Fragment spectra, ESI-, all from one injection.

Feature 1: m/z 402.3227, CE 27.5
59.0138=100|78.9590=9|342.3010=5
C22H44NO5-; most likely C22H45NO5 as [M-H]-. No structure assigned. Estimated probability 0.72.
Fragment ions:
m/z 59.0138 C2H3O2-
m/z 342.3010 C20H40NO3- (loss of C2H4O2)

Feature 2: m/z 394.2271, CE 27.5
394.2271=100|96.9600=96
C18H36NO6S-; most likely C18H37NO6S as [M-H]-. No structure assigned. Class: Organic sulfuric acids and derivatives. Estimated probability 0.83.
Possible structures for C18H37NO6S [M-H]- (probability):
0.18 CCCCCCCCCCCC=CCC(OS(=O)(=O)O)C(O)C(N)CO
0.08 CC(C)CCCCCCCCC=CCC(OS(=O)(=O)O)C(O)C(N)CO
0.05 CCCCCCCCCCCCCC=CC(O)C(N)C(O)OS(=O)(=O)O
0.69 something else
Fragment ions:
m/z 96.9600 HO4S-
m/z 394.2271 precursor

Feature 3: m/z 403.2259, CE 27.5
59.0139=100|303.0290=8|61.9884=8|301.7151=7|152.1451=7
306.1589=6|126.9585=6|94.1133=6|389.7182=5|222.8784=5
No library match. No confident formula. Fragments with one fitting formula: 152.1451 C10H18N-, 59.0139 C2H3O2-.

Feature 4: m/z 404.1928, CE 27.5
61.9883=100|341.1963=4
Tentative composition C18H30NO9-. Estimated probability 0.85.

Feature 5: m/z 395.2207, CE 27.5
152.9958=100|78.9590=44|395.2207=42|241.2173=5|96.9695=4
Probably LPA 15:0, C18H37O7P, as [M-H]-. Estimated probability 0.88.
Fragment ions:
m/z 78.9590 O3P-
m/z 96.9695 H2O4P-
m/z 152.9958 C3H6O5P-
m/z 241.2173 C15H29O2-
m/z 395.2207 precursor

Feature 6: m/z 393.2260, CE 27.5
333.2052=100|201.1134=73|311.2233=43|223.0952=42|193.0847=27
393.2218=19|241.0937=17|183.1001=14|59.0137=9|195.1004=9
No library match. No confident formula. Neutral losses: C2H4O2 to 333.2052. Fragments with one fitting formula: 59.0137 C2H3O2-.

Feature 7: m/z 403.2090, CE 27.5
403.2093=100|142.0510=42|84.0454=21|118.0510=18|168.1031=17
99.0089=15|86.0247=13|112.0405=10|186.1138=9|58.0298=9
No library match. No confident formula. Fragments with one fitting formula: 142.0510 C6H8NO3-, 118.0510 C4H8NO3-, 112.0405 C5H6NO2-, 99.0089 C4H3O3-, 86.0247 C3H4NO2-, 84.0454 C4H6NO-, 58.0298 C2H4NO-.

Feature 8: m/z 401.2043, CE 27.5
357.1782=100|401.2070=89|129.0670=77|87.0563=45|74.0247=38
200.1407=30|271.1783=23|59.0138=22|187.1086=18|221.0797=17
Tentative composition C17H29N4O7-. Estimated probability 0.66.
Fragment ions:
m/z 59.0138 C2H3O2-
m/z 74.0247 C2H4NO2-
m/z 87.0563 C3H7N2O-
m/z 129.0670 C5H9N2O2-
m/z 187.1086 C8H15N2O3-
m/z 200.1407 C9H18N3O2-
m/z 271.1783 C12H23N4O3-
m/z 357.1782 C15H25N4O6- (loss of C2H4O)
m/z 401.2070 precursor

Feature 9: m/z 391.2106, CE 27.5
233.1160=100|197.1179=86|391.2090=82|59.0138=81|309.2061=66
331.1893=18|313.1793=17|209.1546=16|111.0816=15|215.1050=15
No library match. No confident formula. Neutral losses: C2H4O2 to 331.1893. Fragments with one fitting formula: 111.0816 C7H11O-, 59.0138 C2H3O2-.

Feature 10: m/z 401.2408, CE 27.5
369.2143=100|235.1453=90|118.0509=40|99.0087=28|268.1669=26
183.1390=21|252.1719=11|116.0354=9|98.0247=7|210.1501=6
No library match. Candidate ion formulas, none certain: C18H33N4O6- (98% of fragment height). Top candidate: [M-H]- of C18H34N4O6. Assuming C18H33N4O6-: fragments: 369.2143 C17H29N4O5-, 268.1669 C13H22N3O3-, 252.1719 C13H22N3O2-, 235.1453 C13H19N2O2-, 210.1501 C12H20NO2-, 183.1390 C11H19O2-, 118.0509 C4H8NO3-, 116.0354 C4H6NO3-, 99.0087 C4H3O3-, 98.0247 C4H4NO2-. Neutral losses: CH4O to 369.2143.

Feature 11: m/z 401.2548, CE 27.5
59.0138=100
C21H37O7-; most likely C21H38O7 as [M-H]-. No structure assigned. Estimated probability 0.74.
Fragment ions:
m/z 59.0138 C2H3O2-

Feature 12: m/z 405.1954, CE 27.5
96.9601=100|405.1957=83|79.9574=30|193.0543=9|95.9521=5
Tentative composition C19H33O7S-. Estimated probability 0.78.
Fragment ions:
m/z 96.9601 HO4S-
m/z 193.0543 C7H13O4S-
m/z 405.1957 precursor

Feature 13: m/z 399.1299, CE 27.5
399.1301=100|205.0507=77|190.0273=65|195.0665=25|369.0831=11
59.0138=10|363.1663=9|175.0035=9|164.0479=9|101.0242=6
Likely COc1cc(C=CC(=O)OCC2OC(OC)C(O)C(O)C2O)cc(OC)c1O or a close isomer (C18H24O10, [M-H]-). Class: Cinnamic acids and derivatives. Estimated probability 0.71.
Possible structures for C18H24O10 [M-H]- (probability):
0.71 COc1cc(C=CC(=O)OCC2OC(OC)C(O)C(O)C2O)cc(OC)c1O
0.29 something else
Fragment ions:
m/z 59.0138 C2H3O2-
m/z 101.0242 C4H5O3-
m/z 164.0479 C9H8O3-•
m/z 190.0273 C10H6O4-•
m/z 195.0665 C10H11O4-
m/z 205.0507 C11H9O4-
m/z 369.0831 C16H17O10- (loss of C2H6)
m/z 399.1301 precursor

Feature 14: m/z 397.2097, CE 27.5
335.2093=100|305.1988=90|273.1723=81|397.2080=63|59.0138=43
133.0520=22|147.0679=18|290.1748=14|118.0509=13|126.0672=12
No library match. Candidate ion formulas, none certain: C18H29N4O6- (87% of fragment height). Fragments with one fitting formula: 147.0679 C7H7N4-, 133.0520 C6H5N4-, 126.0672 C5H8N3O-, 118.0509 C4H8NO3-, 59.0138 C2H3O2-.

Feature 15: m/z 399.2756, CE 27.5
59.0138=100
C22H39O6-; most likely C22H40O6 as [M-H]-. No structure assigned. Estimated probability 0.85.
Fragment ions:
m/z 59.0138 C2H3O2-

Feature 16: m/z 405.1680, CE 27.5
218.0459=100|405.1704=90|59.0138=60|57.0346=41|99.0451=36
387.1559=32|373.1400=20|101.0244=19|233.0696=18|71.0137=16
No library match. Candidate ion formulas, none certain: C20H25N2O7- (94% of fragment height). Fragments with one fitting formula: 101.0244 C4H5O3-, 99.0451 C5H7O2-, 71.0137 C3H3O2-, 59.0138 C2H3O2-, 57.0346 C3H5O-.

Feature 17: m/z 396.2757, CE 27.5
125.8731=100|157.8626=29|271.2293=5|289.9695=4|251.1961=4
Tentative composition C22H38NO5-. Much of the strong signal is not assigned to this ion.

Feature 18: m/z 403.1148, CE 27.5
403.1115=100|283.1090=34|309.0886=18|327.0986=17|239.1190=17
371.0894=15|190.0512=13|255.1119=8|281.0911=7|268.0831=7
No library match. No confident formula. Neutral losses: CH4O to 371.0894.

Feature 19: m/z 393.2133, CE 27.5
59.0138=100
C18H33O9-; most likely C18H34O9 as [M-H]-. No structure assigned. Estimated probability 0.75.
Fragment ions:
m/z 59.0138 C2H3O2-

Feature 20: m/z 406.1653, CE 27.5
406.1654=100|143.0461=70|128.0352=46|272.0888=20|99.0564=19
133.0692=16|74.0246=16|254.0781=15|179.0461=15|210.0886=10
[M-H]- of C16H29N3O7S; a weak lead is CCCCCC(O)SCC(NC(=O)CCC(N)C(=O)O)C(=O)NCC(=O)O or something close to it. Class: Carboxylic acids and derivatives. Estimated probability 0.52.
Fragment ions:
m/z 74.0246 C2H4NO2-
m/z 99.0564 C4H7N2O-
m/z 128.0352 C5H6NO3-
m/z 133.0692 C6H13OS-
m/z 143.0461 C5H7N2O3-
m/z 179.0461 C8H7N2O3-
m/z 210.0886 C9H12N3O3-
m/z 254.0781 C10H12N3O5-
m/z 272.0888 C10H14N3O6-
m/z 406.1654 precursor

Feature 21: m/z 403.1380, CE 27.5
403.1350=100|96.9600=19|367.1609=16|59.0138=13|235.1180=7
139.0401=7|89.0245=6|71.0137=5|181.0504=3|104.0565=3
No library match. No confident formula. Fragments with one fitting formula: 139.0401 C7H7O3-, 89.0245 C3H5O3-, 71.0137 C3H3O2-, 59.0138 C2H3O2-. Possible markers: 89.0245 (lactate).

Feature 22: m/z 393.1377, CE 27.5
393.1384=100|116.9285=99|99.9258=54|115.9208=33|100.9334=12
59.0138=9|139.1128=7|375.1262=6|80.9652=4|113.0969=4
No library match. No confident formula. Fragments with one fitting formula: 139.1128 C9H15O-, 59.0138 C2H3O2-.

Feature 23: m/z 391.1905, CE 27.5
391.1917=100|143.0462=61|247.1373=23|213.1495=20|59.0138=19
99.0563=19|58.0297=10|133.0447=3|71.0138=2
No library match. Candidate ion formulas, none certain: C17H31N2O6S- (88% of fragment height). Assuming C17H31N2O6S-: assigned ions: 247.1373 C12H23O3S-, 213.1495 C12H21O3-, 143.0462 C5H7N2O3-, 133.0447 C4H9N2OS-, 99.0563 C4H7N2O-, 59.0138 C2H3O2-, 58.0297 C2H4NO-.

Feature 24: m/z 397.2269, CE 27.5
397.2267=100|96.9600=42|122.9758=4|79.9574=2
[M-H]- of C18H38O7S; a weak lead is 2-[2-(2-dodecoxyethoxy)ethoxy]ethyl hydrogen sulfate, CCCCCCCCCCCCOCCOCCOCCOS(=O)(=O)O or something close to it. Class: Organic sulfuric acids and derivatives. Estimated probability 0.59.
Possible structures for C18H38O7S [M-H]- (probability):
0.59 2-[2-(2-dodecoxyethoxy)ethoxy]ethyl hydrogen sulfate, CCCCCCCCCCCCOCCOCCOCCOS(=O)(=O)O
0.41 something else
Fragment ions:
m/z 96.9600 HO4S-
m/z 122.9758 C2H3O4S-
m/z 397.2267 precursor

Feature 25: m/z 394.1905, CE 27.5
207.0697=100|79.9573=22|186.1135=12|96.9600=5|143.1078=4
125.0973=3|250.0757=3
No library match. Candidate ion formulas, none certain: C17H32NO7S- (97% of fragment height). Assuming C17H32NO7S-: peaks explained: 207.0697 C8H15O4S-, 186.1135 C9H16NO3-, 143.1078 C8H15O2-, 96.9600 HO4S-.

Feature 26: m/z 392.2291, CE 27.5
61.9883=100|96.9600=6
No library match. Candidate ion formulas, none certain: C18H34NO8- (64% of fragment height).

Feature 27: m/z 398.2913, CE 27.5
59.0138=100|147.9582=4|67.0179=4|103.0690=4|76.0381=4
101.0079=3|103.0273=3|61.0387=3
Tentative composition C22H40NO5-. Estimated probability 0.86.
Fragment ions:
m/z 59.0138 C2H3O2-

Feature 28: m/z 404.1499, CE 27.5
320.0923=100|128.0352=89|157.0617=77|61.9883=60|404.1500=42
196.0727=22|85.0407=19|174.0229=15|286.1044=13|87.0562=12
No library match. Candidate ion formulas, none certain: C16H26N3O7S- (95% of fragment height). Assuming C16H26N3O7S-: assigned ions: 320.0923 C11H18N3O6S-, 286.1044 C11H16N3O6-, 196.0727 C8H10N3O3-, 174.0229 C6H8NO3S-, 157.0617 C6H9N2O3-, 128.0352 C5H6NO3-, 87.0562 C3H7N2O-, 85.0407 C3H5N2O-.

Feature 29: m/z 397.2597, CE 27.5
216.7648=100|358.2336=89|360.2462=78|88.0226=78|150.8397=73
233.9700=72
Tentative composition C22H37O6-. Much of the strong signal is not assigned to this ion.

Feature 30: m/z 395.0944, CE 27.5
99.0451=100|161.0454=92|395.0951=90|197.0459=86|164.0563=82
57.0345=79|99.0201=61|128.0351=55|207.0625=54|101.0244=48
The ion at 197.0459 would be the monomer if this is a proton-bound dimer. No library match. Candidate ion formulas, none certain: C13H19N2O12- (88% of fragment height). Assuming C13H19N2O12-: fragment formulas: 207.0625 C6H11N2O6-, 197.0459 C9H9O5-, 164.0563 C5H10NO5-, 161.0454 C6H9O5-, 128.0351 C5H6NO3-, 101.0244 C4H5O3-, 99.0451 C5H7O2-, 99.0201 C3H3N2O2-, 57.0345 C3H5O-.

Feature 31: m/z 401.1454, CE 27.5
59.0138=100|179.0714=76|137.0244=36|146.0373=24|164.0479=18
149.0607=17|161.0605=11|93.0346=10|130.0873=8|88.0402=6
[M+CH3COO]- of C16H22O8; a weak lead is coniferin, COc1cc(C=CCO)ccc1OC1OC(CO)C(O)C(O)C1O or something close to it. Class: Organooxygen compounds. Estimated probability 0.62.
Possible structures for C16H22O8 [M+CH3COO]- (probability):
0.62 coniferin, COc1cc(C=CCO)ccc1OC1OC(CO)C(O)C(O)C1O
0.03 COc1ccc(C=CCO)cc1OC1OC(CO)C(O)C(O)C1O
0.35 something else
Fragment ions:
m/z 59.0138 C2H3O2-
m/z 93.0346 C6H5O-
m/z 137.0244 C7H5O3-
m/z 146.0373 C9H6O2-•
m/z 149.0607 C9H9O2-
m/z 161.0605 C10H9O2-
m/z 164.0479 C9H8O3-•
m/z 179.0714 C10H11O3-

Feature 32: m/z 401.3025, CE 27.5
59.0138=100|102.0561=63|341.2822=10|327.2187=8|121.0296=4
[M+CH3COO]- of C19H38N2O3; a weak lead is Lauramidopropyl betaine, CCCCCCCCCCCC(=O)NCCC[N+](C)(C)CC(=O)[O-] or something close to it. Estimated probability 0.50.
Fragment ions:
m/z 59.0138 C2H3O2-
m/z 102.0561 C4H8NO2-
m/z 121.0296 C7H5O2-
m/z 327.2187 C18H31O5- (loss of C3H10N2)
m/z 341.2822 C19H37N2O3- (loss of C2H4O2)

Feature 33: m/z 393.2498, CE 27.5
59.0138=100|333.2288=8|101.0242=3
Tentative composition C19H37O8-. Estimated probability 0.88.
Fragment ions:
m/z 59.0138 C2H3O2-
m/z 333.2288 C17H33O6- (loss of C2H4O2)

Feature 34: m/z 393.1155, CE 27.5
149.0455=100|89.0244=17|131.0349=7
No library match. Candidate ion formulas, none certain: C14H21N2O11- (100% of fragment height); C20H19F2O6- (100% of fragment height). Fragments with one fitting formula: 89.0244 C3H5O3-. Possible markers: 89.0244 (lactate).

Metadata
Study organism: Astragalus membranaceus
MS platform: Q Exactive
Study: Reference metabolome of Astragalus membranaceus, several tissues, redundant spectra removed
